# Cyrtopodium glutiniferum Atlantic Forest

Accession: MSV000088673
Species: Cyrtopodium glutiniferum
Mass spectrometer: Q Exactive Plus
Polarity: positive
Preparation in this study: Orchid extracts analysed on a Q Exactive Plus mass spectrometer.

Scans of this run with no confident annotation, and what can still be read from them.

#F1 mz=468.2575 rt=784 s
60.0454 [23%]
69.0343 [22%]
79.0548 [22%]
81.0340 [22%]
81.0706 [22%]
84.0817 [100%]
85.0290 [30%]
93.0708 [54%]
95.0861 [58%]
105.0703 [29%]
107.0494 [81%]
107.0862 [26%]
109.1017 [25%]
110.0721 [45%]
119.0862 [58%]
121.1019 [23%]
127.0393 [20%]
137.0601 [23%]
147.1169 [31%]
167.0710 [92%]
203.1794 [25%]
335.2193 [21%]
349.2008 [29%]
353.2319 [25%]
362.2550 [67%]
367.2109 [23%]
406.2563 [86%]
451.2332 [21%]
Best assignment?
Neutral losses: NH3 to 451.2332. Small ions: 167.0710 C9H11O3+, 127.0393 C6H7O3+, 121.1019 C9H13+, 119.0862 C9H11+, 110.0721 C5H8N3+, 109.1017 C8H13+, 107.0862 C8H11+, 107.0494 C7H7O+, 105.0703 C8H9+, 95.0861 C7H11+, 85.0290 C4H5O2+, 81.0706 C6H9+, 81.0340 C5H5O+, 79.0548 C6H7+. Often a marker: 110.0721 (histidine immonium); isomers are possible. No formula scored well. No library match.

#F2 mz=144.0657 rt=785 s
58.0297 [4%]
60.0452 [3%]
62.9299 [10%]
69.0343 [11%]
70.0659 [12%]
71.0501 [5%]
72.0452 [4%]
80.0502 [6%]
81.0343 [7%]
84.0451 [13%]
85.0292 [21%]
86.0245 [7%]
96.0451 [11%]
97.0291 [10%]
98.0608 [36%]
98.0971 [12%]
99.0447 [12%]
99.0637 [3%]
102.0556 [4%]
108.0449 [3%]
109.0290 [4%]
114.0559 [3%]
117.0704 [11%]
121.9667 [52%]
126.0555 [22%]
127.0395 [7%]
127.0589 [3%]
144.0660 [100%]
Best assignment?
Composition C6H10NO3+; not identified further. Estimated probability 1.00.
Fragment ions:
  144.0660 precursor
  127.0395 C6H7O3+
  126.0555 C6H8NO2+
  114.0559 C5H8NO2+
  109.0290 C6H5O2+
  108.0449 C6H6NO+
  102.0556 C4H8NO2+
  99.0447 C5H7O2+
  98.0608 C5H8NO+
  97.0291 C5H5O2+
  96.0451 C5H6NO+
  86.0245 C3H4NO2+
  85.0292 C4H5O2+
  84.0451 C4H6NO+
  81.0343 C5H5O+
  80.0502 C5H6N+
  72.0452 C3H6NO+
  71.0501 C4H7O+
  70.0659 C4H8N+
  69.0343 C4H5O+
  60.0452 C2H6NO+
  58.0297 C2H4NO+

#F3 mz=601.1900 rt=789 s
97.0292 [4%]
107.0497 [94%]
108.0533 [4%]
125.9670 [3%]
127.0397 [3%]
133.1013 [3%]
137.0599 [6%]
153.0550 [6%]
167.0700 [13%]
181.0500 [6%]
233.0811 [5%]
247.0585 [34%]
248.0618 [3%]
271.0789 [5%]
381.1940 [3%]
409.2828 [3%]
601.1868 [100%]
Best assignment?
Small ions: 153.0550 C8H9O3+, 107.0497 C7H7O+. No formula scored well. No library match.

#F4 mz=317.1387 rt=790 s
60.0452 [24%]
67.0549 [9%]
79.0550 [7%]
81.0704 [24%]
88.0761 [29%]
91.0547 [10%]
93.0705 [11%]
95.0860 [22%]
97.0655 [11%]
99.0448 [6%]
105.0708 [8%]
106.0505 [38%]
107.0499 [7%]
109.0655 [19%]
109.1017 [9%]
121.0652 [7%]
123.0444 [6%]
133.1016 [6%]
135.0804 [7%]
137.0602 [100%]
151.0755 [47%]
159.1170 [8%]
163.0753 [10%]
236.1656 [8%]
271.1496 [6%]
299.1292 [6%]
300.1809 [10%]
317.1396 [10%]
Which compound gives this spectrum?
C18H21O5+; most likely C18H20O5 as [M+H]+. No structure assigned. Estimated probability 0.84.
Fragment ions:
  317.1396 precursor
  299.1292 C18H19O4+
  163.0753 C10H11O2+
  159.1170 C12H15+
  151.0755 C9H11O2+
  137.0602 C8H9O2+
  135.0804 C9H11O+
  133.1016 C10H13+
  123.0444 C7H7O2+
  121.0652 C8H9O+
  109.1017 C8H13+
  109.0655 C7H9O+
  107.0499 C7H7O+
  105.0708 C8H9+
  99.0448 C5H7O2+
  97.0655 C6H9O+
  95.0860 C7H11+
  93.0705 C7H9+
  91.0547 C7H7+
  81.0704 C6H9+
  79.0550 C6H7+
  67.0549 C5H7+

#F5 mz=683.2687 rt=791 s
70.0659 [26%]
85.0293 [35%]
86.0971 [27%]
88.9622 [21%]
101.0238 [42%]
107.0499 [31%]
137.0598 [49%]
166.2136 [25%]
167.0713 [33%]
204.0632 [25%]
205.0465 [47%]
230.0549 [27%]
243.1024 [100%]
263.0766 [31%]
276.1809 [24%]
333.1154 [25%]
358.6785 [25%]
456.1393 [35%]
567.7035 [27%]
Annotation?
C35H40N4NaO9+; most likely C35H40N4O9 as [M+Na]+. No structure assigned. Likely class: Tetrapyrroles and derivatives. Another ion of the same compound would help confirm this. Estimated probability 0.90.
Fragment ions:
  456.1393 C20H23N3NaO8+
  333.1154 C22H13N4+
  276.1809 C13H26NO5+
  243.1024 C15H15O3+
  230.0549 C9H9N3NaO3+
  205.0465 C6H9N2O6+
  167.0713 C9H11O3+
  137.0598 C8H9O2+
  107.0499 C7H7O+
  101.0238 C4H5O3+
  86.0971 C5H12N+
  85.0293 C4H5O2+
  70.0659 C4H8N+

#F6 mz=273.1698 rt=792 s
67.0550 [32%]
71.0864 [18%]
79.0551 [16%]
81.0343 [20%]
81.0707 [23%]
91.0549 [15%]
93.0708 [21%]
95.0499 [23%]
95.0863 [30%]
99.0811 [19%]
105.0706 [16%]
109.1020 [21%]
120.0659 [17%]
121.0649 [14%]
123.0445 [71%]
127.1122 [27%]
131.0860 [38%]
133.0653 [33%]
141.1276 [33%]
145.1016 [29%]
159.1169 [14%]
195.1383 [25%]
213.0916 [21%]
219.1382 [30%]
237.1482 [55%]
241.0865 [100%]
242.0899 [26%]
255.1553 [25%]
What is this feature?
Best ion formula, uncertain: C14H25O5+. Estimated probability 0.74.
Fragment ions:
  219.1382 C14H19O2+
  195.1383 C12H19O2+
  159.1169 C12H15+
  145.1016 C11H13+
  141.1276 C9H17O+
  133.0653 C9H9O+
  131.0860 C10H11+
  127.1122 C8H15O+
  123.0445 C7H7O2+
  121.0649 C8H9O+
  109.1020 C8H13+
  105.0706 C8H9+
  99.0811 C6H11O+
  95.0863 C7H11+
  95.0499 C6H7O+
  93.0708 C7H9+
  91.0549 C7H7+
  81.0707 C6H9+
  81.0343 C5H5O+
  79.0551 C6H7+
  71.0864 C5H11+
  67.0550 C5H7+
Ranked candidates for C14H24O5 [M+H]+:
  20% COC1OC2(C)CCC3CCCC(CCO)C31OO2
  80% other

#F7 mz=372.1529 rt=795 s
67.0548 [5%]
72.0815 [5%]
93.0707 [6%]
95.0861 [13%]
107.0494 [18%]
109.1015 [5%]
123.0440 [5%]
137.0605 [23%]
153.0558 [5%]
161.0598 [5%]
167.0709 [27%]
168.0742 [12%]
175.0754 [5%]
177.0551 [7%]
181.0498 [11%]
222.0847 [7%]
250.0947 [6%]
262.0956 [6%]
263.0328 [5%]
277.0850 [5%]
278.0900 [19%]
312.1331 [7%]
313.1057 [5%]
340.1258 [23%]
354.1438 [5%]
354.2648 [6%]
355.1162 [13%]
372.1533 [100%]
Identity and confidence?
Best ion formula, uncertain: C21H23O6+. The selected precursor is its M+1 isotope peak. Estimated probability 0.59.

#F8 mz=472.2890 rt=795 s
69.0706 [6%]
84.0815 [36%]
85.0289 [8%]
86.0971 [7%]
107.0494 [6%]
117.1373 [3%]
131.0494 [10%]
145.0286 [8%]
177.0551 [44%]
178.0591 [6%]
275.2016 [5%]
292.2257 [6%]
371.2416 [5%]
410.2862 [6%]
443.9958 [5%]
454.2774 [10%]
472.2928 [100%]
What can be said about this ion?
C22H43NNaO8+; most likely C22H43NO8 as [M+Na]+. No structure assigned. This scan alone may not settle the call. Estimated probability 0.77.
Fragment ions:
  472.2928 precursor
  371.2416 C18H36NaO6+
  292.2257 C16H31NNaO2+
  177.0551 C10H9O3+
  145.0286 C9H5O2+
  131.0494 C9H7O+
  107.0494 C7H7O+
  86.0971 C5H12N+
  85.0289 C4H5O2+
  84.0815 C5H10N+
  69.0706 C5H9+

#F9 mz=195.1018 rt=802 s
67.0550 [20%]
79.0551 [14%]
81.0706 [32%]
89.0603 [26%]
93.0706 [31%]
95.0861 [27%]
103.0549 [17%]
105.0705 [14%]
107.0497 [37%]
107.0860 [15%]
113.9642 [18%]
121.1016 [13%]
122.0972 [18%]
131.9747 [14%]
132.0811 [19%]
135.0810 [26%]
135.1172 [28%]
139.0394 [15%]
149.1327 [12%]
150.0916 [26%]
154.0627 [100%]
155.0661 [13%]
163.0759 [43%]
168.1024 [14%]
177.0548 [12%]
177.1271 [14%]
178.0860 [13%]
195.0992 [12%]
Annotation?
Likely Methoxyeugenol, C=CCc1cc(OC)c(O)c(OC)c1 or a close isomer (C11H14O3, [M+H]+). Estimated probability 0.73.
Fragment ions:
  163.0759 C10H11O2+
  154.0627 C8H10O3+•
  139.0394 C7H7O3+
  135.0810 C9H11O+
  121.1016 C9H13+
  107.0860 C8H11+
  107.0497 C7H7O+
  105.0705 C8H9+
  103.0549 C8H7+
  95.0861 C7H11+
  93.0706 C7H9+
  81.0706 C6H9+
  79.0551 C6H7+
  67.0550 C5H7+
Ranked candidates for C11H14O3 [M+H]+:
  18% Methoxyeugenol, C=CCc1cc(OC)c(O)c(OC)c1
  82% other

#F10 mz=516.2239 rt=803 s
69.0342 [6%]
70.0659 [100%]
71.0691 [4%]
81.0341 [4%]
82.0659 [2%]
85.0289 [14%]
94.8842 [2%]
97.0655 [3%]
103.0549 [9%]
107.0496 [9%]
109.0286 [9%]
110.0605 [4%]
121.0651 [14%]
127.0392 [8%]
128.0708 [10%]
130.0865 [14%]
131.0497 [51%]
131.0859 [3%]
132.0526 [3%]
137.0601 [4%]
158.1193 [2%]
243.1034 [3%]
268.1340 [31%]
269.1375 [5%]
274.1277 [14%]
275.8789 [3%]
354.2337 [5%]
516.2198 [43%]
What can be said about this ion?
Small ions: 130.0865 C6H12NO2+, 128.0708 C6H10NO2+, 127.0392 C6H7O3+, 121.0651 C8H9O+, 109.0286 C6H5O2+, 107.0496 C7H7O+, 103.0549 C8H7+, 85.0289 C4H5O2+, 69.0342 C4H5O+. No formula scored well. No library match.

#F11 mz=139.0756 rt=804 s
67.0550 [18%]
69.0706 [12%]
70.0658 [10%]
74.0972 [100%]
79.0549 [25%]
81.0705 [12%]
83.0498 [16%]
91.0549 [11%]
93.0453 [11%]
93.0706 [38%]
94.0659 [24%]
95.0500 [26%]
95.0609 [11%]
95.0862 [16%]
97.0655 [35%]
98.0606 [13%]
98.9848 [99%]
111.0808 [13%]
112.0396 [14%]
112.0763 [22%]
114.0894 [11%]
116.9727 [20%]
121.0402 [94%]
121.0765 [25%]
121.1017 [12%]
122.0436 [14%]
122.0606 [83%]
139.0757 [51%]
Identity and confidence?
Neutral losses: C2H2O to 97.0655, CO2 to 95.0862, CH2O2 to 93.0706, C2H4O2 to 79.0549. Small ions: 111.0808 C7H11O+, 98.0606 C5H8NO+, 97.0655 C6H9O+, 95.0862 C7H11+, 95.0609 C5H7N2+, 95.0500 C6H7O+, 94.0659 C6H8N+, 93.0706 C7H9+, 93.0453 C5H5N2+, 91.0549 C7H7+, 83.0498 C5H7O+, 81.0705 C6H9+, 79.0549 C6H7+, 70.0658 C4H8N+, 69.0706 C5H9+, 67.0550 C5H7+. No formula scored well. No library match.

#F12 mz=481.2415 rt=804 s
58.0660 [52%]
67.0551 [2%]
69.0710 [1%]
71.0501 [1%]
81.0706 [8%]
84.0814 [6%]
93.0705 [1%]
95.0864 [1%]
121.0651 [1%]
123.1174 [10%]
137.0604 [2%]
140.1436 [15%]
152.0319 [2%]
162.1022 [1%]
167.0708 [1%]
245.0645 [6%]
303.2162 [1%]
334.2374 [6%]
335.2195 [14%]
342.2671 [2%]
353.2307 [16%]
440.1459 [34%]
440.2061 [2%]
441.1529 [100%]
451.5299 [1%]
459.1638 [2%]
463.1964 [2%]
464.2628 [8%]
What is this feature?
Small ions: 140.1436 C9H18N+, 123.1174 C9H15+, 84.0814 C5H10N+, 81.0706 C6H9+. No formula scored well. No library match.

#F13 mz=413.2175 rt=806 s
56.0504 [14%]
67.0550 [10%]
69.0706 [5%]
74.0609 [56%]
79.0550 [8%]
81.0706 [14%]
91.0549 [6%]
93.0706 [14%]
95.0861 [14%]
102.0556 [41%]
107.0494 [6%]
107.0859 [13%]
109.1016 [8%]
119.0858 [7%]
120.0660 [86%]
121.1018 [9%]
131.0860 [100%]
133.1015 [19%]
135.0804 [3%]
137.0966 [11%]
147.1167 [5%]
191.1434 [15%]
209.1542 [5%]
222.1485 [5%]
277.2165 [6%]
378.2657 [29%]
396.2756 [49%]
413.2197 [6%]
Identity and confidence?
Small ions: 137.0966 C9H13O+, 133.1015 C10H13+, 131.0860 C10H11+, 121.1018 C9H13+, 120.0660 C4H10NO3+, 119.0858 C9H11+, 109.1016 C8H13+, 107.0859 C8H11+, 107.0494 C7H7O+, 102.0556 C4H8NO2+, 95.0861 C7H11+, 93.0706 C7H9+, 91.0549 C7H7+, 81.0706 C6H9+, 79.0550 C6H7+. No formula scored well. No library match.

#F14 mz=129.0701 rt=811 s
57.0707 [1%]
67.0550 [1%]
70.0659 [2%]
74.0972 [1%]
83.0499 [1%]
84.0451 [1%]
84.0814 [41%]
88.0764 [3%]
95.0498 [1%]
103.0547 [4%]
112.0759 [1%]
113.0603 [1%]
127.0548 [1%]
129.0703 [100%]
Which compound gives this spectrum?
Small ions: 103.0547 C8H7+. No formula scored well. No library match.

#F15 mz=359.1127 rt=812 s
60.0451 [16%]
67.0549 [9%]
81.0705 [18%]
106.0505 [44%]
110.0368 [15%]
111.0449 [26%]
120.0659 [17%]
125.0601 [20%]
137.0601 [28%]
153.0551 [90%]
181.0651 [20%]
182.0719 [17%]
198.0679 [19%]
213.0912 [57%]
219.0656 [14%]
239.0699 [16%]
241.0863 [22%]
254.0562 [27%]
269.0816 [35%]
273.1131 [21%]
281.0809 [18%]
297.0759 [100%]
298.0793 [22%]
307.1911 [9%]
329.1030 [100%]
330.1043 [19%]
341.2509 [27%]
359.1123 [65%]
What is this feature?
C19H19O7+; most likely C19H18O7 as [M+H]+. No structure assigned. Estimated probability 0.75.
Fragment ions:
  359.1123 precursor
  329.1030 C18H17O6+
  273.1131 C16H17O4+
  269.0816 C16H13O4+
  241.0863 C15H13O3+
  219.0656 C12H11O4+
  213.0912 C14H13O2+
  198.0679 C13H10O2+•
  181.0651 C13H9O+
  153.0551 C8H9O3+
  137.0601 C8H9O2+
  125.0601 C7H9O2+
  111.0449 C6H7O2+
  110.0368 C6H6O2+•
  81.0705 C6H9+
  67.0549 C5H7+

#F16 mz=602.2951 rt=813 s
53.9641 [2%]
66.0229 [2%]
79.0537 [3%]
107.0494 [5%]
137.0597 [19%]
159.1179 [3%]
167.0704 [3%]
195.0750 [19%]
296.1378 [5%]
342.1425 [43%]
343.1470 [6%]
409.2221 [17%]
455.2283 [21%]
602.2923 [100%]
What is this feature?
Small ions: 159.1179 C12H15+, 107.0494 C7H7O+. No formula scored well. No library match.

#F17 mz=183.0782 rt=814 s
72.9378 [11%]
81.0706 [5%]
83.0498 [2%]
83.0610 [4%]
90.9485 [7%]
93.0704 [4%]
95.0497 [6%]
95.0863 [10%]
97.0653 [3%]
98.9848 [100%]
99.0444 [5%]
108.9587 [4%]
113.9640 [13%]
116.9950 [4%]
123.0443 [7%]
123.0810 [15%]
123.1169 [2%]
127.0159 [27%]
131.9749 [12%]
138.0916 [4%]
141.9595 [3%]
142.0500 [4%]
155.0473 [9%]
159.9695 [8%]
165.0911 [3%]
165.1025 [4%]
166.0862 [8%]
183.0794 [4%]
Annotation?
Tentatively Triethyl phosphate, CCOP(=O)(OCC)OCC (C6H15O4P, [M+H]+). Likely class: Organic phosphoric acids and derivatives. Estimated probability 0.62.
Fragment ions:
  183.0794 precursor
  155.0473 C4H12O4P+
  127.0159 C2H8O4P+
  98.9848 H4O4P+
  95.0497 C6H7O+
  81.0706 C6H9+
Ranked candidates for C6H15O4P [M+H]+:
  62% Triethyl phosphate, CCOP(=O)(OCC)OCC
  38% other

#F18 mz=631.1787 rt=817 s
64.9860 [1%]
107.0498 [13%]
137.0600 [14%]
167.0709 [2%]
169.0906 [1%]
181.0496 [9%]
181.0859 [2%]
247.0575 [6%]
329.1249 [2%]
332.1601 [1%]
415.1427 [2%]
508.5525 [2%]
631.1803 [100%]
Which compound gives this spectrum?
Small ions: 167.0709 C9H11O3+, 107.0498 C7H7O+. No formula scored well. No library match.

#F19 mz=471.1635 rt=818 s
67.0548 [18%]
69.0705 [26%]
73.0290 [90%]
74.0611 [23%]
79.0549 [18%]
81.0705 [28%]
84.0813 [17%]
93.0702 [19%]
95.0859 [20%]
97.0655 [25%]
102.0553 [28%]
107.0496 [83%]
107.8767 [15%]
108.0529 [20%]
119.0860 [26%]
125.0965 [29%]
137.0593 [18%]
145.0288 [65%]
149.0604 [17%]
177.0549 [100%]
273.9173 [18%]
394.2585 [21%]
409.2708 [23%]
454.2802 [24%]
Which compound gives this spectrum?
Small ions: 125.0965 C8H13O+, 119.0860 C9H11+, 107.0496 C7H7O+, 102.0553 C4H8NO2+, 97.0655 C6H9O+, 95.0859 C7H11+, 93.0702 C7H9+, 84.0813 C5H10N+, 81.0705 C6H9+, 79.0549 C6H7+, 73.0290 C3H5O2+, 69.0705 C5H9+, 67.0548 C5H7+. Often a marker: 84.0813 (lysine or pipecolate immonium); isomers are possible. No formula scored well. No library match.
